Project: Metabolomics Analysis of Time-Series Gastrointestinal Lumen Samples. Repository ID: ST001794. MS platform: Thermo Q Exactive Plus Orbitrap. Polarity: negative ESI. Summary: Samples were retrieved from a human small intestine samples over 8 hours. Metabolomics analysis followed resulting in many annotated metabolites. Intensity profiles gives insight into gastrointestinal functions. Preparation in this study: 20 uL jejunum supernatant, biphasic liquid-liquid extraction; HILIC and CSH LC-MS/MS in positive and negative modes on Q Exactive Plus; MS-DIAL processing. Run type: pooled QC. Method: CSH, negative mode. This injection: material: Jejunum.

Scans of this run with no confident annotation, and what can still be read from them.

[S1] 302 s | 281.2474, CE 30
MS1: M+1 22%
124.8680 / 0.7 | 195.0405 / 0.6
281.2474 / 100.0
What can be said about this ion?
Best ion formula, uncertain: C18H33O2-. This scan alone may not settle the call.

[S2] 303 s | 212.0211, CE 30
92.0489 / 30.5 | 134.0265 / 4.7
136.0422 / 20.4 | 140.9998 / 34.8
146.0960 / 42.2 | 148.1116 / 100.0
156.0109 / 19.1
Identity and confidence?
No confident formula. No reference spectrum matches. The spectrum may be mixed.

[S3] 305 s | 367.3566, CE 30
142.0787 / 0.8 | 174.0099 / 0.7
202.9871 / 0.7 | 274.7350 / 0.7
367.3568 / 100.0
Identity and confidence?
Best ion formula, uncertain: C24H47O2-. The spectrum may be mixed.

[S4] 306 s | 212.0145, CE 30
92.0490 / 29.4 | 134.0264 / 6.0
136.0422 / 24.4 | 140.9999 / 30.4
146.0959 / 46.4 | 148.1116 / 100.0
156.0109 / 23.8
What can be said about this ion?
No confident formula. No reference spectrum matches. The spectrum may be mixed.

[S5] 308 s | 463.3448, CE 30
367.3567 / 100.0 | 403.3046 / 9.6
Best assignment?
Ranked ion formulas (unconfirmed): C26H47N4OS-, score 0.26. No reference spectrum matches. The spectrum may be mixed.

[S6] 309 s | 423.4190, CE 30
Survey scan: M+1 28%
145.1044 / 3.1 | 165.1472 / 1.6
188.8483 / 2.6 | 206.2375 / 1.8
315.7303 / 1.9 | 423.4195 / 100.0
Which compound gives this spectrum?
Best ion formula, uncertain: C28H55O2-.

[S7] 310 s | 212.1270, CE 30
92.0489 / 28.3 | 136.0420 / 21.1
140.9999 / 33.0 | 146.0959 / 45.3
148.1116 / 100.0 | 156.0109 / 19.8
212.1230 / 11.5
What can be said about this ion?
Neutral losses: CH2O2 + H2O to 148.1116. No confident formula. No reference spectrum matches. The spectrum may be mixed.

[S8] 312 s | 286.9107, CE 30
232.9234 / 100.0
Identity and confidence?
Reads as inorganic or metal-containing ion. This scan alone may not settle the call.

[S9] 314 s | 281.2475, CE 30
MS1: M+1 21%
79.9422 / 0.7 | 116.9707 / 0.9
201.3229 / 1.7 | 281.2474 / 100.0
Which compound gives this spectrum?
Best ion formula, uncertain: C18H33O2-. This scan alone may not settle the call.

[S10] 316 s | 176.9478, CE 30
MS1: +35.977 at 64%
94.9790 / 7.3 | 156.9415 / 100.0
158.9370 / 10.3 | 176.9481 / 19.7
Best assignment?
Neutral losses: H2O to 158.9370, HF to 156.9415. No confident formula. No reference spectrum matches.

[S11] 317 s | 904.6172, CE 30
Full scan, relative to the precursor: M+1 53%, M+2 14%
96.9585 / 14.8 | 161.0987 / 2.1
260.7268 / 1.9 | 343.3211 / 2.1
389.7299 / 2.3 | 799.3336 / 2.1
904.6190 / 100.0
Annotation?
Best ion formula, uncertain: C48H90NO12S-.

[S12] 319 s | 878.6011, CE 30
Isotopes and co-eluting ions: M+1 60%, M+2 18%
96.9586 / 13.5 (HO4S-) | 112.1080 / 0.8
313.7605 / 0.8 | 344.3669 / 0.9
383.7030 / 0.9 | 493.1558 / 0.9
568.2814 / 1.0 | 878.6013 / 100.0 (C46H88NO12S- precursor)
What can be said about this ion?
Likely formula C46H89NO12S ([M-H]-, ion C46H88NO12S-). Likely class: Sphingolipids.

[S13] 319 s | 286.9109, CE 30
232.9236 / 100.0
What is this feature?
Reads as inorganic or metal-containing ion. This scan alone may not settle the call.

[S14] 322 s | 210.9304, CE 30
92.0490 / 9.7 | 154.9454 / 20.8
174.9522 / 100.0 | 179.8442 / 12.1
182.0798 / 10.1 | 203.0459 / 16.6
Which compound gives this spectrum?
Reads as inorganic or metal-containing ion.

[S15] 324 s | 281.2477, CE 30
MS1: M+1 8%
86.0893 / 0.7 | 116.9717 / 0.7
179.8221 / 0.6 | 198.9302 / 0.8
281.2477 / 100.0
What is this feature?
The ion is C18H33O2-.

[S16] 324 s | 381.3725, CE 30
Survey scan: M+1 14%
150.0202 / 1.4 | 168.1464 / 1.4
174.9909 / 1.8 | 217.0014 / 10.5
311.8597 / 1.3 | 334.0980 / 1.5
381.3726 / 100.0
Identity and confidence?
Best ion formula, uncertain: C25H49O2-.

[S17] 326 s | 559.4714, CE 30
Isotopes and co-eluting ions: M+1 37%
277.2154 / 17.9 (C18H29O2-) | 281.2477 / 100.0 (C18H33O2-)
295.2264 / 24.4 (C18H31O3-)
Annotation?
Likely formula C36H64O4 ([M-H]-, ion C36H63O4-). Likely class: Fatty Acyls.
Ranked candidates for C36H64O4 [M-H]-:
- 12% FAHFA 18:1/18:2, CCCCCC=CCC=CC(CCCCCCC(=O)O)OC(=O)CCCCCCCC=CCCCCCCCC
- 7% CCCCCCCCC=CCCCCCCCC(=O)OC(C=CC=CCCCCCCCC(=O)O)CCCCC (in silico)
- 6% 12-octadeca-2,4-dienoyloxyoctadec-9-enoic acid, CCCCCCCCCCCCCC=CC=CC(=O)OC(CC=CCCCCCCCC(=O)O)CCCCCC
- 75% other

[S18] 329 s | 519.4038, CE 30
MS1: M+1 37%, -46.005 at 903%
71.1267 / 5.6 | 72.1332 / 5.6
203.0582 / 7.5 | 473.3994 / 100.0 (C31H53O3- loss of CH2O2)
What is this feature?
The ion is C32H55O5-. This scan alone may not settle the call.

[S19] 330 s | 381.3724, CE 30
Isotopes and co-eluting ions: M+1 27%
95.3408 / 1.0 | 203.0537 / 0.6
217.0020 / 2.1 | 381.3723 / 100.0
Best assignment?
Best ion formula, uncertain: C25H49O2-. This scan alone may not settle the call.

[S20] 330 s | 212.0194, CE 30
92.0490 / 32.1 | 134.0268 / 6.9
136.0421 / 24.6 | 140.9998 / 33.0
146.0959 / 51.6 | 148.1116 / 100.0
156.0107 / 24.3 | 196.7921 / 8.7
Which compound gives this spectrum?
No confident formula. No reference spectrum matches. The spectrum may be mixed.

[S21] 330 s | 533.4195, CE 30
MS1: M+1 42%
153.8368 / 13.0 | 196.8679 / 13.1
203.9909 / 11.8 | 255.0045 / 12.7
284.8253 / 11.4 | 473.3979 / 100.0 (C31H53O3- loss of C2H4O2)
Which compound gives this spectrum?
Best ion formula, uncertain: C33H57O5-.

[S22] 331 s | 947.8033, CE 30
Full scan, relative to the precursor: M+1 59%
304.2252 / 4.7 | 473.3981 / 100.0 (C31H53O3-)
Best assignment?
Best ion formula, uncertain: C62H107O6-. This scan alone may not settle the call.
